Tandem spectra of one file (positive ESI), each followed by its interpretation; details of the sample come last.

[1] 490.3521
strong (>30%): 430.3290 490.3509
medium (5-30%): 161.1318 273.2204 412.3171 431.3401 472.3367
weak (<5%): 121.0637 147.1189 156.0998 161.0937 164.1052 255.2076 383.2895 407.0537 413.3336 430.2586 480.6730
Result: C29H48NO5+; most likely C29H47NO5 as [M+H]+. No structure assigned. Class: Steroids and steroid derivatives. Observed at 4.1 min.
Assigned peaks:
490.3509 C29H48NO5+ precursor
430.3290 C27H44NO3+
273.2204 C19H29O+
161.1318 C12H17+
121.0637 C8H9O+
Candidates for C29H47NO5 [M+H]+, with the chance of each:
CC(=O)OC1CC(CO)CNC12OC1CC3C4CCC5CC(O)CCC5(C)C4CCC3(C)C1C2C (in silico) 0.15
CC(=O)OC1CCC2(C)C(CCC3C2CCC2(C)C3CC3OC4(NCC(CO)CC4O)C(C)C32)C1 (in silico) 0.03
other 0.82

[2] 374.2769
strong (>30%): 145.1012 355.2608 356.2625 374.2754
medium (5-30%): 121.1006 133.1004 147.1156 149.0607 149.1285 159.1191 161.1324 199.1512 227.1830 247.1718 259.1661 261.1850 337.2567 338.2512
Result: By mass alone: 161.1324 C12H17+, 145.1012 C11H13+. No formula scored well. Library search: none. Observed at 4.2 min.

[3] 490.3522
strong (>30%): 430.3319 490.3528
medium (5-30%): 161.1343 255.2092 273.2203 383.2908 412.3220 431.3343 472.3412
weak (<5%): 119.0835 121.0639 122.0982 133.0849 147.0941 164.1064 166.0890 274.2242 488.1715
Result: The ion is C29H48NO5+. A better scan would help confirm this. Observed at 4.1 min.
Assigned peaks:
490.3528 C29H48NO5+ precursor
472.3412 C29H46NO4+
430.3319 C27H44NO3+
412.3220 C27H42NO2+
273.2203 C19H29O+
255.2092 C19H27+
164.1064 C10H14NO+
121.0639 C8H9O+

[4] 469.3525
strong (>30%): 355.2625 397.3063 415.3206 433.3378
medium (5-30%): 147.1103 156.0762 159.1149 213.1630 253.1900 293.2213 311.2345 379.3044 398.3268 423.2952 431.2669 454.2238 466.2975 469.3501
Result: The ion is C27H49O6+. Observed at 4.0 min.

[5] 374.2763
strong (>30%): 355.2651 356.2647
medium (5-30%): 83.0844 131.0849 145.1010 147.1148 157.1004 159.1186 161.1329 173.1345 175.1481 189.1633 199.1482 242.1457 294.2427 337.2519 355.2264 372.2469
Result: Losses from the precursor: H2O to 356.2647. By mass alone: 161.1329 C12H17+, 145.1010 C11H13+, 83.0844 C6H11+. No formula scored well. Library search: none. Observed at 4.4 min.

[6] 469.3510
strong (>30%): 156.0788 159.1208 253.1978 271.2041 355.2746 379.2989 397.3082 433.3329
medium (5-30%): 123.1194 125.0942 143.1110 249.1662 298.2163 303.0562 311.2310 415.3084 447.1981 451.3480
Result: Ion formula probably C27H49O6+. Observed at 4.0 min.

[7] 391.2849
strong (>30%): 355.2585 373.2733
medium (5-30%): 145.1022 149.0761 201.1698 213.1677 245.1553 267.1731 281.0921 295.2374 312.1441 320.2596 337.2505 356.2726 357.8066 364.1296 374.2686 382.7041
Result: The ion is C24H39O4+. Observed at 4.2 min.

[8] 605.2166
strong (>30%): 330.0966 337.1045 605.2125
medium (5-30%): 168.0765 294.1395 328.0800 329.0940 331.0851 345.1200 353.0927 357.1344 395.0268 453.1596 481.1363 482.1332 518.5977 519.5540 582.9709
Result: No formula scored well. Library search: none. Observed at 3.8 min.

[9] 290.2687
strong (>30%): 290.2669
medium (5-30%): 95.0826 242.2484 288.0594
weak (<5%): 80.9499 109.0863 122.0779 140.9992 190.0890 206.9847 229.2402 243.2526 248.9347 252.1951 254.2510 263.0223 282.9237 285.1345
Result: The ion is C16H36NO3+. A better scan would help confirm this. Observed at 4.7 min.

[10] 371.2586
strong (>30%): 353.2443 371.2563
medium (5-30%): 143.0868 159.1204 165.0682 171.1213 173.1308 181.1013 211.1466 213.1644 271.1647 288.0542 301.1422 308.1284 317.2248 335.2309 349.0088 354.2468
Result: Ion formula probably C24H35O3+. Observed at 3.9 min.

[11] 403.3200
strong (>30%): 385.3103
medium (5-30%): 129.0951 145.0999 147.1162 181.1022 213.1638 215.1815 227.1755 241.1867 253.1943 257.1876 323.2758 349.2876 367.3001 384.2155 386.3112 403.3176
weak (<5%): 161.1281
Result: Tentatively CC(CCC(O)CCO)C1CCC2C3C(O)CC4CC(O)CCC4(C)C3CC(O)C12C or a related isomer (C26H46O5, [M+H-2H2O]+). Class: Steroids and steroid derivatives. Observed at 4.5 min.
Assigned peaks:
403.3176 C26H43O3+ precursor
385.3103 C26H41O2+
367.3001 C26H39O+
349.2876 C26H37+
323.2758 C24H35+
213.1638 C16H21+
181.1022 C14H13+
147.1162 C11H15+

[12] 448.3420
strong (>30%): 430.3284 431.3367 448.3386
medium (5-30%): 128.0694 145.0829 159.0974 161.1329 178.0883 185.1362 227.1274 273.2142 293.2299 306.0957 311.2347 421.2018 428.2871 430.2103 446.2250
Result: Ion formula probably C27H46NO4+. Observed at 3.7 min.
Assigned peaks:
448.3386 C27H46NO4+ precursor
430.3284 C27H44NO3+
227.1274 C12H19O4+
161.1329 C12H17+
128.0694 C6H10NO2+

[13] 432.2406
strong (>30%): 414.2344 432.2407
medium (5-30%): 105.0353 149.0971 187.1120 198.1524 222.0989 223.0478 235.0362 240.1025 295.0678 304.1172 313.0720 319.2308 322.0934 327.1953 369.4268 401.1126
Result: By mass alone: 149.0971 C10H13O+. No formula scored well. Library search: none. Observed at 3.9 min.

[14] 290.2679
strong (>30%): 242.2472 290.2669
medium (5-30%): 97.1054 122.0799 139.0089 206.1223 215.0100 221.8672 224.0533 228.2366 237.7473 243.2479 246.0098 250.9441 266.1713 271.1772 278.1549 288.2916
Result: Ion formula probably C16H36NO3+. Observed at 4.7 min.

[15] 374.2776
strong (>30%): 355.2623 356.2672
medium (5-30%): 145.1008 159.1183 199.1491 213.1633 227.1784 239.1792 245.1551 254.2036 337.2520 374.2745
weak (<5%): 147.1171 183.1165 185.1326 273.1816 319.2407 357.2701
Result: Ranked ion formulas (unconfirmed): C22H36N3O2+ 0.72; C20H37N3NaO2+ 0.10. If right, neutral C22H35N3O2, [M+H]+. If C22H36N3O2+: fragments: 245.1551 C16H21O2+, 239.1792 C18H23+, 227.1784 C17H23+, 213.1633 C16H21+, 199.1491 C15H19+, 185.1326 C14H17+, 147.1171 C11H15+, 145.1008 C11H13+. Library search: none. Observed at 4.5 min.

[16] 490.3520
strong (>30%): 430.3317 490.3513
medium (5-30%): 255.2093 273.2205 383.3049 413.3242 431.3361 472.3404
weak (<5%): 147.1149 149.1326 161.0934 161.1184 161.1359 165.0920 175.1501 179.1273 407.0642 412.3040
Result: Ion formula probably C29H48NO5+. Observed at 4.1 min.
Assigned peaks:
490.3513 C29H48NO5+ precursor
472.3404 C29H46NO4+
430.3317 C27H44NO3+
413.3242 C24H45O5+
412.3040 C23H42NO5+
273.2205 C19H29O+
255.2093 C19H27+
179.1273 C8H19O4+
165.0920 C10H13O2+
161.1184 C8H17O3+
149.1326 C11H17+

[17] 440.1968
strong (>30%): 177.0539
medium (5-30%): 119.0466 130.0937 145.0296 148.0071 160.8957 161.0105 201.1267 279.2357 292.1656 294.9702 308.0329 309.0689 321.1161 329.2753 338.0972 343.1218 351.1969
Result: Ranked ion formulas (unconfirmed): C24H30N3O3S+ 0.12. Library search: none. Observed at 4.1 min.

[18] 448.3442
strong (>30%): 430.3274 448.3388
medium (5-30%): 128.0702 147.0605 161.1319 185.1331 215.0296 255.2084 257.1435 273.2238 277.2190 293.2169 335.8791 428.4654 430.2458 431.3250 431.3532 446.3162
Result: Ion formula probably C27H46NO4+. A better scan would help confirm this. Observed at 3.7 min.

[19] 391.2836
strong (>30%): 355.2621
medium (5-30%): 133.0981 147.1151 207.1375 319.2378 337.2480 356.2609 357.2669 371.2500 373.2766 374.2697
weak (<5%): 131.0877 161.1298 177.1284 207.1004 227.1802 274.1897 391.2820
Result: C24H39O4+; most likely C24H38O4 as [M+H]+. No structure assigned. Class: Steroids and steroid derivatives. Observed at 3.9 min.
Assigned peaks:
391.2820 C24H39O4+ precursor
373.2766 C24H37O3+
355.2621 C24H35O2+
227.1802 C17H23+
207.1375 C13H19O2+
177.1284 C12H17O+

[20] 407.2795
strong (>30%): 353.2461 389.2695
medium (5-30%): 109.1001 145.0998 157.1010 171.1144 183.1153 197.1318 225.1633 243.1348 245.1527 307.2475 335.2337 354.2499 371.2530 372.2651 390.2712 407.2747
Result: [M+H]+ of C24H38O5; best candidate, uncertain: 3-alpha-7-beta-12-keto, CC(CCC(=O)O)C1CCC2C3C(O)CC4CC(O)CCC4(C)C3CC(=O)C12C. Class: Steroids and steroid derivatives. Observed at 4.2 min.
Assigned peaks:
407.2747 C24H39O5+ precursor
389.2695 C24H37O4+
353.2461 C24H33O2+
307.2475 C16H35O5+
245.1527 C16H21O2+
197.1318 C15H17+
157.1010 C12H13+
109.1001 C8H13+
Candidates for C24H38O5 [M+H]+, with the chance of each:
3-alpha-7-beta-12-keto, CC(CCC(=O)O)C1CCC2C3C(O)CC4CC(O)CCC4(C)C3CC(=O)C12C 0.55
3alpha,12beta-Dihydroxy-11-oxo-5beta-cholan-24-oic Acid, CC(CCC(=O)O)C1CCC2C3CCC4CC(O)CCC4(C)C3C(=O)C(O)C12C 0.05
CC(CCC(=O)O)C1CC(=O)C2C3CCC4CC(O)CCC4(C)C3CC(O)C12C 0.04
other 0.36

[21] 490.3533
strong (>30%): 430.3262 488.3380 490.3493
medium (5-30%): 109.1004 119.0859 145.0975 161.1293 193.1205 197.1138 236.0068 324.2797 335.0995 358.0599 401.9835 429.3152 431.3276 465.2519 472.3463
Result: Ion formula probably C29H48NO5+. Observed at 4.0 min.

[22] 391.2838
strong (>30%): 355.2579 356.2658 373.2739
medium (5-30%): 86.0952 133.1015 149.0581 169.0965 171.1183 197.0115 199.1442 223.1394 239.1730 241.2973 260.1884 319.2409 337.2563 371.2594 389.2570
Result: Losses from the precursor: H2O to 373.2739. By mass alone: 133.1015 C10H13+, 86.0952 C5H12N+. Possible markers: 86.0952 (leucine or isoleucine immonium). No formula scored well. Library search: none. Observed at 3.9 min.

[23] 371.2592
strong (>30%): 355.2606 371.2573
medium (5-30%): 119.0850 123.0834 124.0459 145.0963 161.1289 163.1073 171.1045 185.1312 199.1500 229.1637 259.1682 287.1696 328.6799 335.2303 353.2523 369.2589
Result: Ion formula probably C24H35O3+. Observed at 4.5 min.

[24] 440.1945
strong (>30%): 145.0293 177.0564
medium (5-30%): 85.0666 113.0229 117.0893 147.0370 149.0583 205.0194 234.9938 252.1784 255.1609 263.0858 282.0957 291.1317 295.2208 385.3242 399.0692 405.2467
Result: Ion formula probably C21H30NO9+. A better scan would help confirm this. Observed at 4.1 min.
Assigned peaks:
282.0957 C13H16NO6+
255.1609 C14H23O4+
145.0293 C9H5O2+
113.0229 C5H5O3+

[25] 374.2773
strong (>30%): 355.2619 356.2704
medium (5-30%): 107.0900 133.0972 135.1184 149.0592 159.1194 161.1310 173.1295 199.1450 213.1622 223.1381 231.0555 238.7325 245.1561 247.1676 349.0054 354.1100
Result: Ranked ion formulas (unconfirmed): C22H36N3O2+ 0.28. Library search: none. Observed at 3.9 min.

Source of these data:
Species: Homo sapiens
Mass spectrometer: impact
Extract: ethanol-water (9:1)
Clinical group: healthy
Time: day 18
Method: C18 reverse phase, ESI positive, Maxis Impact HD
Material: feces
Title: Malawi Legume Study
